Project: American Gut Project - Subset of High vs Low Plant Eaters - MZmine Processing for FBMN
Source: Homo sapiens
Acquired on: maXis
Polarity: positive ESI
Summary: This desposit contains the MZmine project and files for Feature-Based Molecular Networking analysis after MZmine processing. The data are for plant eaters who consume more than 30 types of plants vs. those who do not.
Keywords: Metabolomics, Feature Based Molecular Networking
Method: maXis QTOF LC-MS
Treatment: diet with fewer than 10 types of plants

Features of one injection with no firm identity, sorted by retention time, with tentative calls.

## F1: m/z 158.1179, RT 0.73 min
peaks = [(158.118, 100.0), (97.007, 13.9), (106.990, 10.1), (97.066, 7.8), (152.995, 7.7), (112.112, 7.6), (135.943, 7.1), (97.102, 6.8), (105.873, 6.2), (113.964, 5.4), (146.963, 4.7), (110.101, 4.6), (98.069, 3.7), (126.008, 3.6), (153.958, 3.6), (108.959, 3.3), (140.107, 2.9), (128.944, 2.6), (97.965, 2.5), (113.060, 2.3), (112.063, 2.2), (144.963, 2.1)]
Ion formula probably C8H16NO2+.

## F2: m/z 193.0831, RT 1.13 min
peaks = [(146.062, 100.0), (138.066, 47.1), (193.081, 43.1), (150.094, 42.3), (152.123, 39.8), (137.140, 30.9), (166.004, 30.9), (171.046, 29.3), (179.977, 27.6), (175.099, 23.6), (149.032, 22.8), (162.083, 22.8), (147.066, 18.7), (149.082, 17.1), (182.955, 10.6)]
Fragments with one fitting formula: 149.082 C7H9N4+, 138.066 C6H8N3O+.

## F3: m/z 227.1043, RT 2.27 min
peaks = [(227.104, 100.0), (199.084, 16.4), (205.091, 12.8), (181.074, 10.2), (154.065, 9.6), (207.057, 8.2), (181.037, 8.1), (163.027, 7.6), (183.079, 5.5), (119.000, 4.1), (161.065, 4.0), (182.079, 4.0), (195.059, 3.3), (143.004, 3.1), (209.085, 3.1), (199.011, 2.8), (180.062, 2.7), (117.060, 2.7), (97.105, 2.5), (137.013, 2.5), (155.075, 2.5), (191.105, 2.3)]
Unassigned.

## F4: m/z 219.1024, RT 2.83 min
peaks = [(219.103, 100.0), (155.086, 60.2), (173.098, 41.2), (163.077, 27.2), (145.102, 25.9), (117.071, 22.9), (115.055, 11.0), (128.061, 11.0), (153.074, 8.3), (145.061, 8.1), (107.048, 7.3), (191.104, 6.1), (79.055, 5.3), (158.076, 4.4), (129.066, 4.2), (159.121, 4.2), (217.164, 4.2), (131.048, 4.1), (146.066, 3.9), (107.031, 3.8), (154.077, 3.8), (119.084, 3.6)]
Ion formula C13H15O3+; adduct and structure open. Class: Phenylpropanoic acids. A better scan would help confirm this. Confidence 0.98.
Peak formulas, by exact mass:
- 219.103 C13H15O3+ precursor
- 163.077 C10H11O2+ (loss of C3H4O)
- 155.086 C12H11+ (loss of CH2O2 + H2O)
- 145.102 C11H13+ (loss of C2H2O3)
- 117.071 C9H9+
- 115.055 C9H7+
- 79.055 C6H7+
Ranked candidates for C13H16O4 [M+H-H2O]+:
- Ibuprofen carboxy acid, CC(Cc1ccc(C(C)C(=O)O)cc1)C(=O)O 30%
- none of these 70%

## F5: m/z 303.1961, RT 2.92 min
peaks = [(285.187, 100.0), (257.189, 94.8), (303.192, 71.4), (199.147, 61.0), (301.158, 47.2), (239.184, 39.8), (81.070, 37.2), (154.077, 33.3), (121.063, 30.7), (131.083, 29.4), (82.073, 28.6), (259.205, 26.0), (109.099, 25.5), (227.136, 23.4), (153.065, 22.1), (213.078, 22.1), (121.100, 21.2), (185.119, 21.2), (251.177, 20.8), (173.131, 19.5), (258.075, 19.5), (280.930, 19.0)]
Precursor loses H2O to 285.187, CO2 to 259.205. Fragments with one fitting formula: 81.070 C6H9+.

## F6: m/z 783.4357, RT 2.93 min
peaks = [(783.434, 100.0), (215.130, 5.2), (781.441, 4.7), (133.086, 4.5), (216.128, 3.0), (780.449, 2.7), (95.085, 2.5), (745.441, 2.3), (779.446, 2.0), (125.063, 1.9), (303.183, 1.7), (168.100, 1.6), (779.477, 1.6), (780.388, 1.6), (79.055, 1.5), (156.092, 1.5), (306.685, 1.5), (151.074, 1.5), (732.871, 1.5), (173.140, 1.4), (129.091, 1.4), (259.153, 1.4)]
Fragments with one fitting formula: 173.140 C7H17N4O+, 133.086 C6H13O3+, 129.091 C7H13O2+, 95.085 C7H11+. Often a marker: 133.086 (polyethylene glycol unit); isomers are possible.

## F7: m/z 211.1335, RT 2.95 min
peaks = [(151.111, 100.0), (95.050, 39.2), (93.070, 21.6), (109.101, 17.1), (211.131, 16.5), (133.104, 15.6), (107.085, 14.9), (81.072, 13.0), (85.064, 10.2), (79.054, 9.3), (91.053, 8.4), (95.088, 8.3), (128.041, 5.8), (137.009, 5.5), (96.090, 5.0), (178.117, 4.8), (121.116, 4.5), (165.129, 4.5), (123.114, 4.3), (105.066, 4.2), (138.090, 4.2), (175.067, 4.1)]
Ion formula C12H19O3+; adduct and structure open. A better scan would help confirm this.

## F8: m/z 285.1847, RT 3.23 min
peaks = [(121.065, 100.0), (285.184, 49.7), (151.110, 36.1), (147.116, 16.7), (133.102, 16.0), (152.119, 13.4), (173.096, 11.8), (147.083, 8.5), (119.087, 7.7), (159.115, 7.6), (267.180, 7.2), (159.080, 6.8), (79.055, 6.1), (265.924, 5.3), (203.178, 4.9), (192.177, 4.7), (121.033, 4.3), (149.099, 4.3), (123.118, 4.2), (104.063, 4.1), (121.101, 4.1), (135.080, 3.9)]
Likely Androsta-1,4-Dien-3,17-Dione, CC12C=CC(=O)C=C1CCC1C2CCC2(C)C(=O)CCC12 or a close isomer (C19H24O2, [M+H]+). A better scan would help confirm this. Confidence 0.82.
Peak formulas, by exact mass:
- 285.184 C19H25O2+ precursor
- 173.096 C12H13O+
- 159.080 C11H11O+
- 147.116 C11H15+
- 133.102 C10H13+
- 121.101 C9H13+
- 121.065 C8H9O+
- 79.055 C6H7+
Ranked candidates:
- Androsta-1,4-Dien-3,17-Dione, CC12C=CC(=O)C=C1CCC1C2CCC2(C)C(=O)CCC12 as [M+H]+ 32%
- CC12CCC3C(CCC4=CC(=O)C=CC43C)C1CC(=O)C2 as [M+H]+ 11%
- CC12C=CC(=O)C=C1CCC1C2CCC2(C)C(O)CCC12O as [M+H-H2O]+ 9%
- CC12C=CC(=O)C=C1CCC1C2CCC2(C)C(O)=CCC12 as [M+H]+ 7%
- none of these 41%

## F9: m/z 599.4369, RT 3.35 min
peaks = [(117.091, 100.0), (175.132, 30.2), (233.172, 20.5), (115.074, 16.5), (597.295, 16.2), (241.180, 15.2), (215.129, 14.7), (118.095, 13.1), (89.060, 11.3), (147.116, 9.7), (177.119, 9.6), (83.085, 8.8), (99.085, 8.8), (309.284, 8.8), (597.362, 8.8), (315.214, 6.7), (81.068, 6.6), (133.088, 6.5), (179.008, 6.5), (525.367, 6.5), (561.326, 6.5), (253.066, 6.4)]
Tentatively PPG (10), CC(O)COC(C)COC(C)COC(C)COC(C)COC(C)COC(C)COC(C)COC(C)COC(C)CO (C30H62O11, [M+H]+). Confidence 0.60.
Peak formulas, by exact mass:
- 241.180 C14H25O3+
- 215.129 C11H19O4+
- 175.132 C9H19O3+
- 147.116 C11H15+
- 117.091 C6H13O2+
- 89.060 C4H9O2+
- 83.085 C6H11+
Ranked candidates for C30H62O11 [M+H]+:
- PPG (10), CC(O)COC(C)COC(C)COC(C)COC(C)COC(C)COC(C)COC(C)COC(C)COC(C)CO 60%
- CC(O)COC(C)COC(C)COC(C)COC(C)COCC(C)OCC(C)OCC(C)OCC(C)OCC(C)O 17%
- none of these 23%

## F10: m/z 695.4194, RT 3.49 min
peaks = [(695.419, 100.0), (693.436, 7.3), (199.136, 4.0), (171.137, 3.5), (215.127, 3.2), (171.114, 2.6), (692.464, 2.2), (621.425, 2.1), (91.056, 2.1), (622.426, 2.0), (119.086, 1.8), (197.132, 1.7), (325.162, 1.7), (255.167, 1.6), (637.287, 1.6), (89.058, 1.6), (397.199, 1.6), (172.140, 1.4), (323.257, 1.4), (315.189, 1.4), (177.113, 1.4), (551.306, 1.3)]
Ion formula C32H64NaO14+; adduct and structure open. This ion alone may not settle the call.

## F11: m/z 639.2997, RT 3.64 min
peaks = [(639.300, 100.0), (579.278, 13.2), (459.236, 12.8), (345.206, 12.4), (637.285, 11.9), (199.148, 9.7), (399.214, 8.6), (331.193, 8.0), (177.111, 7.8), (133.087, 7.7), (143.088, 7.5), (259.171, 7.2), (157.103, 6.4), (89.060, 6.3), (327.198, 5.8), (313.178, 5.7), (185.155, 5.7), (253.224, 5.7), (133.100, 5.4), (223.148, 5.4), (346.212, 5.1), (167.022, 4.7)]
Ion formula probably C30H48NaO13+. Confidence 0.83.
Peak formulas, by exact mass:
- 639.300 C30H48NaO13+ precursor
- 579.278 C28H44NaO11+ (loss of C2H4O2)
- 459.236 C24H36NaO7+
- 399.214 C22H32NaO5+
- 345.206 C21H29O4+
- 313.178 C18H26NaO3+
- 223.148 C17H19+
- 199.148 C15H19+
- 185.155 C11H21O2+
- 89.060 C4H9O2+

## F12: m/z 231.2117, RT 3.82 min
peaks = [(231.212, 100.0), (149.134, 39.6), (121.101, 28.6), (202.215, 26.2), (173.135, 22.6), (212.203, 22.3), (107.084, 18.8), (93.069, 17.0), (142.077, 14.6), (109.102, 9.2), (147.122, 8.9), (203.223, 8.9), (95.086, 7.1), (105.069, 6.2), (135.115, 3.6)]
Ion formula probably C17H27+. This ion alone may not settle the call.

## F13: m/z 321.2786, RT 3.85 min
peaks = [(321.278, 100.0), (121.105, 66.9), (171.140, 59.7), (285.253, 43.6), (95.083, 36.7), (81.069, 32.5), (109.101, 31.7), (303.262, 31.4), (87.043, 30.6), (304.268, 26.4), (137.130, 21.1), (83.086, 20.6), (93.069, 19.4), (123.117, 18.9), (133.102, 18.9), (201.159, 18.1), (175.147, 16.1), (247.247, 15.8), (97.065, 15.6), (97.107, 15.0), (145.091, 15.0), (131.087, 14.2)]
Ion formula C21H37O2+; adduct and structure open. A better scan would help confirm this.

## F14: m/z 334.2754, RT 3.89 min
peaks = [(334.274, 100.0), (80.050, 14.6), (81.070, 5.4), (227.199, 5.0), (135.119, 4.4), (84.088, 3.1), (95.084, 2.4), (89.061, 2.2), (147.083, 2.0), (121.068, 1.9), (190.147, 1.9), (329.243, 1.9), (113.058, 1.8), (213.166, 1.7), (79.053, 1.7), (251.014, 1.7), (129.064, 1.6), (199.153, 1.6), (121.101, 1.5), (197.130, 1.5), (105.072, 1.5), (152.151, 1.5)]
Ion formula C21H36NO2+; adduct and structure open. A better scan would help confirm this.

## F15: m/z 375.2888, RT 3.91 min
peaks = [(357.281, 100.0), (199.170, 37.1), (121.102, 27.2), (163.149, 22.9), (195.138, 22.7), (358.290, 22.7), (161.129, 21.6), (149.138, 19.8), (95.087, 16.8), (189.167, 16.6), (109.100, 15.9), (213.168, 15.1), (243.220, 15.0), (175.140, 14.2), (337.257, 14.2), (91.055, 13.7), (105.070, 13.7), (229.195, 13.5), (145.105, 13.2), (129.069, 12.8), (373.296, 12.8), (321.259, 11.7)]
Ion formula probably C24H39O3+. Confidence 0.86.
Peak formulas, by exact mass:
- 357.281 C24H37O2+ (loss of H2O)
- 321.259 C24H33+ (loss of 3 H2O)
- 229.195 C17H25+
- 199.170 C12H23O2+
- 195.138 C12H19O2+
- 163.149 C12H19+
- 129.069 C10H9+
- 121.102 C9H13+
- 109.100 C8H13+
- 105.070 C8H9+
- 95.087 C7H11+
- 91.055 C7H7+

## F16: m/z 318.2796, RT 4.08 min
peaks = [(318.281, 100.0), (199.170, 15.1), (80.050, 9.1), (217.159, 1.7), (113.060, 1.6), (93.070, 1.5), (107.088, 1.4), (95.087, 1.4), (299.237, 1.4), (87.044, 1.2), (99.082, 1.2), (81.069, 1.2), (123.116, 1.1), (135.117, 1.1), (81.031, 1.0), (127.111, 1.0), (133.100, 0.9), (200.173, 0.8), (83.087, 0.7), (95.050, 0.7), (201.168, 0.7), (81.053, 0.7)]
Ion formula probably C21H36NO+.

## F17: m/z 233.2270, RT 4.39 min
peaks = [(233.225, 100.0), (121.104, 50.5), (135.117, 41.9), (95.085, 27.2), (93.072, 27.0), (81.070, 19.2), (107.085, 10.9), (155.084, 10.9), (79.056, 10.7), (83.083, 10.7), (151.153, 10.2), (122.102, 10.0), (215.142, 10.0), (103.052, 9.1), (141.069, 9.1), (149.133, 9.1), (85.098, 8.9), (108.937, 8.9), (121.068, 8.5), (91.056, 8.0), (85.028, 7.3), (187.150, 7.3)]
Fragments with one fitting formula: 149.133 C11H17+, 135.117 C10H15+, 107.085 C8H11+, 81.070 C6H9+.

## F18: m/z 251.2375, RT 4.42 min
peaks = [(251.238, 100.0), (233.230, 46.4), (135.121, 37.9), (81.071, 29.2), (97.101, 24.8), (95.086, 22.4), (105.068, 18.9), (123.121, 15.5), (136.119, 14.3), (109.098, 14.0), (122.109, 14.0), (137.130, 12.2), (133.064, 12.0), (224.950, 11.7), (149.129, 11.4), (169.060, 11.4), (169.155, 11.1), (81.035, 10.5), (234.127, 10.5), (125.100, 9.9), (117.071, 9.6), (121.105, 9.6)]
Ion formula C17H31O+; adduct and structure open.

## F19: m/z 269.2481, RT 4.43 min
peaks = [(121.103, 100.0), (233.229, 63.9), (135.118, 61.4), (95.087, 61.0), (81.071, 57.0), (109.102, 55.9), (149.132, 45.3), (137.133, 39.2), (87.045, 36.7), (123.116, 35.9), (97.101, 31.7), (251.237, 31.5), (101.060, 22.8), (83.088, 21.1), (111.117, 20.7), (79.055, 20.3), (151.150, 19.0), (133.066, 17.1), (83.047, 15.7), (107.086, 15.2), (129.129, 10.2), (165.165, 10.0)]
Ion formula C17H33O2+; adduct and structure open. This ion alone may not settle the call. Confidence 0.96.
Peak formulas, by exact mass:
- 251.237 C17H31O+ (loss of H2O)
- 165.165 C12H21+
- 137.133 C10H17+
- 135.118 C10H15+
- 123.116 C9H15+
- 111.117 C8H15+
- 109.102 C8H13+
- 107.086 C8H11+
- 101.060 C5H9O2+
- 97.101 C7H13+
- 95.087 C7H11+
- 87.045 C4H7O2+

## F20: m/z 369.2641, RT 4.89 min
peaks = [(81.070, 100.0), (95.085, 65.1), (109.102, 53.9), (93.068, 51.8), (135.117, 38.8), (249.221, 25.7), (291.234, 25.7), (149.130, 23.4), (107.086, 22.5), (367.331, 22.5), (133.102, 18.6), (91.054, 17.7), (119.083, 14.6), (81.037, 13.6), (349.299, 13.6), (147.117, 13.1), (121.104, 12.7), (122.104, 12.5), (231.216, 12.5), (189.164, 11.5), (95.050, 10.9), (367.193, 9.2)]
Likely formula C21H36O5 ([M+H]+, ion C21H37O5+). Confidence 0.74.
Peak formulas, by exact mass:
- 249.221 C17H29O+
- 189.164 C14H21+
- 147.117 C11H15+
- 135.117 C10H15+
- 133.102 C10H13+
- 109.102 C8H13+
- 107.086 C8H11+
- 95.085 C7H11+
- 91.054 C7H7+
- 81.070 C6H9+
Ranked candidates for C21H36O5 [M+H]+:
- 1,4r-diacetoxy-2r-hydroxy-n-heptadec-16-yne, C#CCCCCCCCCCCCC(CC(O)COC(C)=O)OC(C)=O 13%
- none of these 87%

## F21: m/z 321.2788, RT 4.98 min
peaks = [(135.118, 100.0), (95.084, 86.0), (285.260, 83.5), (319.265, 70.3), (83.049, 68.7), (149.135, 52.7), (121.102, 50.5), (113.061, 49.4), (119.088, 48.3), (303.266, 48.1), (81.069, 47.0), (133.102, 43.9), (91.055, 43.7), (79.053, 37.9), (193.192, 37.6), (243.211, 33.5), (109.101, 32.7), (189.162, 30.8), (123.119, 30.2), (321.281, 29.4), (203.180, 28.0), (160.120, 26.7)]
Ion formula C21H37O2+; adduct and structure open.

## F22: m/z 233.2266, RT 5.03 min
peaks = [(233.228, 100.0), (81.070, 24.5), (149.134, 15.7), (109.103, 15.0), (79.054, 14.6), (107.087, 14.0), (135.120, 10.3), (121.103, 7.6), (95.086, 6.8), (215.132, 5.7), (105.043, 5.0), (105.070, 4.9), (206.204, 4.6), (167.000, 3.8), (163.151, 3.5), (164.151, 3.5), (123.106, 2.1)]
Ion formula C17H29+; adduct and structure open.
